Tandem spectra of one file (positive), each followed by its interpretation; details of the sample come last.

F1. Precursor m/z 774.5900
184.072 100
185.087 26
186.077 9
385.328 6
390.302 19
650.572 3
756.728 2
Ion formula probably C43H83NO8P+. What was isolated is the M+2 isotope of that ion. Observed at 20.1 min.

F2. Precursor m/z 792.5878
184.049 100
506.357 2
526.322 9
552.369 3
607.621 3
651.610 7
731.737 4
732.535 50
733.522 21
Ion formula probably C46H83NO7P+. Class: Glycerophospholipids. Estimated probability 0.82. Observed at 20.0 min.
Peak formulas, by exact mass: m/z 732.535 C43H75NO6P+ loss of C3H8O

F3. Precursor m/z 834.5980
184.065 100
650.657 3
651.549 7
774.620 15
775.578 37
Ion formula probably C48H85NO8P+. Estimated probability 0.60. Observed at 20.0 min.

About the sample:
Organism: Homo sapiens
Mass spectrometer: LTQ Velos ETD
This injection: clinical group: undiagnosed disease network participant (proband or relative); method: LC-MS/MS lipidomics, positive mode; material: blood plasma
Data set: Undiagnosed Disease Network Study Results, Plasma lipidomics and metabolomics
